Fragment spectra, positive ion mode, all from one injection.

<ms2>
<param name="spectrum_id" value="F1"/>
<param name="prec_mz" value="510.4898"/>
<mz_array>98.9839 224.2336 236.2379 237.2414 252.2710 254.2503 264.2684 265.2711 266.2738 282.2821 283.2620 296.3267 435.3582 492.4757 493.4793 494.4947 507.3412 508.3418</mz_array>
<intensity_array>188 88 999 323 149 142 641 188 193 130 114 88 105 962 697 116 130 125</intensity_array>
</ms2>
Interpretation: Ion C32H64NO3+, likely [M+H]+ of C32H63NO3; structure open. A better scan would help confirm this. Confidence 0.72. RT = 557 s.
Fragment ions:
- 236.2379: C16H30N+
- 264.2684: C18H34N+
- 283.2620: C18H35O2+
- 492.4757: C32H62NO2+

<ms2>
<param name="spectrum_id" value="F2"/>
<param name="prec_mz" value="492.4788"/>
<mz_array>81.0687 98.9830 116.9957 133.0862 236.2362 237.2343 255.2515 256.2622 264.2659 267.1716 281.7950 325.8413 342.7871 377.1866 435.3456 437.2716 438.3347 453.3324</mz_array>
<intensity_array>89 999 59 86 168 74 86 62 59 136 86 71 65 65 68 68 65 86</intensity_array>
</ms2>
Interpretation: Tentative composition C32H62NO2+. A better scan would help confirm this. Much of the strong signal is not assigned to this ion. RT = 558 s

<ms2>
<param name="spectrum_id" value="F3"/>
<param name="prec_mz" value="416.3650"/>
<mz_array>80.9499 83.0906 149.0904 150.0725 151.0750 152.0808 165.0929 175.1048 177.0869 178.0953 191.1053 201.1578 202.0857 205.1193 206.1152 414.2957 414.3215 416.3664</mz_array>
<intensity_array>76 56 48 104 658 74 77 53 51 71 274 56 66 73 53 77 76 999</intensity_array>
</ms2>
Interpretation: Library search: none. No formula scored well. RT = 565 s

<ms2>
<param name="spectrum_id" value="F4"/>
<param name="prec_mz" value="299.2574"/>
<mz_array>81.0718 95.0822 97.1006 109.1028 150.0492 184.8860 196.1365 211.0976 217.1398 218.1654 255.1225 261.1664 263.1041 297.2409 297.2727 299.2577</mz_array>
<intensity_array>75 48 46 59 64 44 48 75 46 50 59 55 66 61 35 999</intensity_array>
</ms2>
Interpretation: Tentative composition C18H35O3+. Possibly formed in the source. RT = 566 s

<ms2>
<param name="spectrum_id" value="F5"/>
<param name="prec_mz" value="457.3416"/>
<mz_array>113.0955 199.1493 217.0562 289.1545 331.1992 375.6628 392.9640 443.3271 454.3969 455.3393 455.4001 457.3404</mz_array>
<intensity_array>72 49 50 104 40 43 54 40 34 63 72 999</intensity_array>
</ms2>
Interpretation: Tentative composition C28H45N2O3+. A better scan would help confirm this. RT = 567 s

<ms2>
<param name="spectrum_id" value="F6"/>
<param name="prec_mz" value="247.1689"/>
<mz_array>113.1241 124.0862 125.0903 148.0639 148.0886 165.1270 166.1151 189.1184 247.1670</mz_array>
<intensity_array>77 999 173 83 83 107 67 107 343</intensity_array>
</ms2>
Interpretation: Tentative composition C16H23O2+. A better scan would help confirm this. Much of the strong signal is not assigned to this ion. RT = 568 s

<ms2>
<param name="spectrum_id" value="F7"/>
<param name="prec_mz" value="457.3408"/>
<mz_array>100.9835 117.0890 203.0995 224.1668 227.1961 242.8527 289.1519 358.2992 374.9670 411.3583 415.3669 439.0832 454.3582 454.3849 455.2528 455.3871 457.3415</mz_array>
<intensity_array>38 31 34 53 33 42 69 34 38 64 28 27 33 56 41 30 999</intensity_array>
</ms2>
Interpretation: Tentative composition C28H45N2O3+. A better scan would help confirm this. RT = 568 s

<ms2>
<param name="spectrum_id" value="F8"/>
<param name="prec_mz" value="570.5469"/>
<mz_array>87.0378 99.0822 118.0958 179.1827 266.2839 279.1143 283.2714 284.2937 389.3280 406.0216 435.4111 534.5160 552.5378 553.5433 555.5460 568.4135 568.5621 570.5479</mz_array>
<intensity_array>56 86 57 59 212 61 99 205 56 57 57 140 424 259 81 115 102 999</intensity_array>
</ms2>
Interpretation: Composition C35H72NO4+; not identified further. RT = 570 s

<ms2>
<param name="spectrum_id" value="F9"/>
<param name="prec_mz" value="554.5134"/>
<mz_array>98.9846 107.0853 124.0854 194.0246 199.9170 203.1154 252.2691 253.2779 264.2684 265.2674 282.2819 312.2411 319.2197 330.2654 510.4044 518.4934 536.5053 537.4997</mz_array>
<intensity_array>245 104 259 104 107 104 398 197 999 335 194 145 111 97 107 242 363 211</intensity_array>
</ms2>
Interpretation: Likely the lipid Cer 34:1;O3 (C34H67NO4, [M+H]+). Confidence 0.75. RT = 571 s.
Fragment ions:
- 107.0853: C8H11+
- 252.2691: C17H34N+
- 264.2684: C18H34N+
- 518.4934: C34H64NO2+
- 536.5053: C34H66NO3+

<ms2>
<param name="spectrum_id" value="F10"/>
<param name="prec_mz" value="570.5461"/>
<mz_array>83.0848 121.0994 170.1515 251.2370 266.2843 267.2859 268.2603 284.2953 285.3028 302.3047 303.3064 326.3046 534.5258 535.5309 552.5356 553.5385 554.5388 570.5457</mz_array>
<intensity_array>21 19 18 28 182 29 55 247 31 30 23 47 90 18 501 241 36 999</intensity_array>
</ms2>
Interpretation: A weak lead: Cer 35:0;O3, C35H71NO4, [M+H]+. Confidence 0.51. RT = 571 s.
Fragment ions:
- 83.0848: C6H11+
- 251.2370: C17H31O+
- 266.2843: C18H36N+
- 284.2953: C18H38NO+
- 302.3047: C18H40NO2+
- 326.3046: C20H40NO2+
- 534.5258: C35H68NO2+
- 552.5356: C35H70NO3+
- 570.5457: C35H72NO4+ (precursor)

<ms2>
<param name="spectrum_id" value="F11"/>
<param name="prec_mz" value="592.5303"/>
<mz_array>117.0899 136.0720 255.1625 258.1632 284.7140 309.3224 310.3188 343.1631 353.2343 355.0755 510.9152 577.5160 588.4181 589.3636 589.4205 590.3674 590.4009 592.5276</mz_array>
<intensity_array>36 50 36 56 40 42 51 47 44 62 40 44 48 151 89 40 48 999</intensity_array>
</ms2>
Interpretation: Tentative composition C37H70NO4+. A better scan would help confirm this. RT = 573 s

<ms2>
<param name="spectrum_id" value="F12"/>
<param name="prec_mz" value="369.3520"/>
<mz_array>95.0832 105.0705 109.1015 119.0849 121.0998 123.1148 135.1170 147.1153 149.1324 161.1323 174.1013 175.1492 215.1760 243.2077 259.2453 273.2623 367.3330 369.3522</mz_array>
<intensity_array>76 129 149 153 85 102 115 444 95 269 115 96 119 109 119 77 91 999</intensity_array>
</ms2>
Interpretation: Composition C27H45+; not identified further. Possibly formed in the source. RT = 574 s

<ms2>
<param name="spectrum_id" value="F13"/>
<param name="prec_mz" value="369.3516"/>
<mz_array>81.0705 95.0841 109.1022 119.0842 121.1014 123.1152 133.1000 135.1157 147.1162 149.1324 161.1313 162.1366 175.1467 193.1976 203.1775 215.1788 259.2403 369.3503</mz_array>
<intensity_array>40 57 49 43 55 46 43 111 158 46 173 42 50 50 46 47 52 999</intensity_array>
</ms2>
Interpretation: Composition C27H45+; not identified further. Possibly formed in the source. RT = 575 s

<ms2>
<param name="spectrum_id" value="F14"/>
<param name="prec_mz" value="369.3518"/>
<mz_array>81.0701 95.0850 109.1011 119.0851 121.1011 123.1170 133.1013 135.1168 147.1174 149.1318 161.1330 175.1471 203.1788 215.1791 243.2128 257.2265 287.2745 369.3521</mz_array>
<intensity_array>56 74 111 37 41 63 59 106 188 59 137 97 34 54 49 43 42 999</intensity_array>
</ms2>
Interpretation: Tentatively Cholesterol, CC(C)CCCC(C)C1CCC2C3CC=C4CC(O)CCC4(C)C3CCC12C (C27H46O, [M+H-H2O]+). Confidence 0.60. RT = 576 s.
Chance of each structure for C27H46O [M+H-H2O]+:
- Cholesterol, CC(C)CCCC(C)C1CCC2C3CC=C4CC(O)CCC4(C)C3CCC12C (60%)
- something else (40%)
Fragment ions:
- 81.0701: C6H9+
- 95.0850: C7H11+
- 109.1011: C8H13+
- 119.0851: C9H11+
- 121.1011: C9H13+
- 123.1170: C9H15+
- 133.1013: C10H13+
- 135.1168: C10H15+
- 147.1174: C11H15+
- 149.1318: C11H17+
- 161.1330: C12H17+
- 175.1471: C13H19+
- 203.1788: C15H23+
- 215.1791: C16H23+
- 257.2265: C19H29+
- 369.3521: C27H45+ (precursor)

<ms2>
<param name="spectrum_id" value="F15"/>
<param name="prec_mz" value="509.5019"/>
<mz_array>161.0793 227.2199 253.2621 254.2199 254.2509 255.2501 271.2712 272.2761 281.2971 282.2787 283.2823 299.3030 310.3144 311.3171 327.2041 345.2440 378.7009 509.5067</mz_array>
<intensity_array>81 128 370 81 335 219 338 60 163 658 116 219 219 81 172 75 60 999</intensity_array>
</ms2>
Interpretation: Tentative composition C32H65N2O2+. A better scan would help confirm this. RT = 579 s

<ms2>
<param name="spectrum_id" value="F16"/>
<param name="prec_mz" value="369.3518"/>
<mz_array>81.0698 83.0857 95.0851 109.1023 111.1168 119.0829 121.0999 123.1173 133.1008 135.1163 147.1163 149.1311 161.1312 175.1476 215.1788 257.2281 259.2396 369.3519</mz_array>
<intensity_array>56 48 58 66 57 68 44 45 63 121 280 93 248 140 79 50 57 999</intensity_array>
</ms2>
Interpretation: Tentatively Cholesterol, CC(C)CCCC(C)C1CCC2C3CC=C4CC(O)CCC4(C)C3CCC12C (C27H46O, [M+H-H2O]+). Confidence 0.60. RT = 579 s.
Chance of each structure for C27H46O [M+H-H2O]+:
- Cholesterol, CC(C)CCCC(C)C1CCC2C3CC=C4CC(O)CCC4(C)C3CCC12C (60%)
- something else (40%)
Fragment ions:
- 81.0698: C6H9+
- 83.0857: C6H11+
- 95.0851: C7H11+
- 111.1168: C8H15+
- 123.1173: C9H15+
- 133.1008: C10H13+
- 135.1163: C10H15+
- 147.1163: C11H15+
- 175.1476: C13H19+
- 215.1788: C16H23+
- 369.3519: C27H45+ (precursor)

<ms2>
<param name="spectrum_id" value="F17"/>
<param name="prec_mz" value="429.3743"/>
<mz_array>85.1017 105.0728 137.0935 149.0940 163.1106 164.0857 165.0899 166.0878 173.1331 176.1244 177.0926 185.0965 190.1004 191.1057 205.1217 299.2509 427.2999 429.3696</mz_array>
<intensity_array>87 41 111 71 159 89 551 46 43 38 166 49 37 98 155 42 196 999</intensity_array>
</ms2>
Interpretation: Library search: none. No formula scored well. Low-mass fragments fit 173.1331 C13H17+, 85.1017 C6H13+. RT = 580 s

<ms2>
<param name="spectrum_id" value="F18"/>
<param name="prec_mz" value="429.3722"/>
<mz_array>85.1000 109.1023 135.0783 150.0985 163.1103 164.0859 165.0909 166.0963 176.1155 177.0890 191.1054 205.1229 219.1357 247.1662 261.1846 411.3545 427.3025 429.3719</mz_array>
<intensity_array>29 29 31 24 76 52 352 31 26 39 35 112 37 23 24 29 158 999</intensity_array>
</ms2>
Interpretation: Composition C29H49O2+; not identified further. A better scan would help confirm this. Confidence 0.96. RT = 581 s.
Fragment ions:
- 165.0909: C10H13O2+
- 205.1229: C13H17O2+
- 261.1846: C17H25O2+
- 429.3719: C29H49O2+ (precursor)

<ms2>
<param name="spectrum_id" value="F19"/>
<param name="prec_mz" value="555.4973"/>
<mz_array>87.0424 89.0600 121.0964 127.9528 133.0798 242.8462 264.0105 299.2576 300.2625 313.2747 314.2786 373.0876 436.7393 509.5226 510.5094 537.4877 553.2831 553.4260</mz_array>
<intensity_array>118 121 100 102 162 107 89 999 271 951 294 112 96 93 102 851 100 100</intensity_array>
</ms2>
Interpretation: Tentative composition C34H67O5+. RT = 582 s.
Fragment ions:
- 299.2576: C18H35O3+
- 313.2747: C19H37O3+
- 537.4877: C34H65O4+

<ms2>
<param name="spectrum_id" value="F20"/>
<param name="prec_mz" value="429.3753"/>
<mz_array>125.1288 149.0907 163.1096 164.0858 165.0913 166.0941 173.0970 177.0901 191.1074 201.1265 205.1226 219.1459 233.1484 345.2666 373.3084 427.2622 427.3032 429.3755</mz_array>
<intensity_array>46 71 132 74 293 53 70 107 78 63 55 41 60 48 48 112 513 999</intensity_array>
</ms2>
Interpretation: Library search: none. No formula scored well. Low-mass fragments fit 165.0913 C10H13O2+. RT = 582 s

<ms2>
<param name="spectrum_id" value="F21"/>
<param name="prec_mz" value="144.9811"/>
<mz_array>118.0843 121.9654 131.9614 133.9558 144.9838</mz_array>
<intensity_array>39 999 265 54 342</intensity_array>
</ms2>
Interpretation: Likely inorganic or metal-containing ion. Confidence 0.80. RT = 585 s

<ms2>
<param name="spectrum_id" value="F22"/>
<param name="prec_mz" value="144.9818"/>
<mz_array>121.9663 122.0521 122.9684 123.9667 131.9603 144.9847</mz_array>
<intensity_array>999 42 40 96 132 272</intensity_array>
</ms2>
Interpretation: Likely inorganic or metal-containing ion. Confidence 0.80. RT = 586 s

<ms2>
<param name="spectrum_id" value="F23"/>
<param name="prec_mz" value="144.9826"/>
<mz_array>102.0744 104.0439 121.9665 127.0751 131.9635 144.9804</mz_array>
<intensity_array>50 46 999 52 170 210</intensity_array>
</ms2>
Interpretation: Tentative composition C5H2N2NaS+. A better scan would help confirm this. Much of the strong signal is not assigned to this ion. RT = 587 s

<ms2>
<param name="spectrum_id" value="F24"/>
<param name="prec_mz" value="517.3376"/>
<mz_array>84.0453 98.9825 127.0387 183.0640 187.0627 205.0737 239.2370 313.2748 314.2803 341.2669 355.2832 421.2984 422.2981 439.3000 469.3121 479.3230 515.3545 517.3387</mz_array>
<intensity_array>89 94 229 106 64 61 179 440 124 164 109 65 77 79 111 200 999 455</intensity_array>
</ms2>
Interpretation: Tentative composition C27H49O9+. RT = 587 s

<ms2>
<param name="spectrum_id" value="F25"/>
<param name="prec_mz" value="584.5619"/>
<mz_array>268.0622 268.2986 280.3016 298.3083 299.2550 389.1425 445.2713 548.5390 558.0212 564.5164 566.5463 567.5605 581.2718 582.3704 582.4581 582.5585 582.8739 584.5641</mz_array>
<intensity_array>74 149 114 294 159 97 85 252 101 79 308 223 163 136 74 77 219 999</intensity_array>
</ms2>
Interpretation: Tentative composition C36H74NO4+. RT = 588 s

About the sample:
Sample origin: Homo sapiens
Acquired on: maXis impact HD
Extract: 90% ethanol-water
Material: stool (fecal swab)
Method: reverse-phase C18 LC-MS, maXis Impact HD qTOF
Dataset: American Gut Phase 1 - Metabolomics
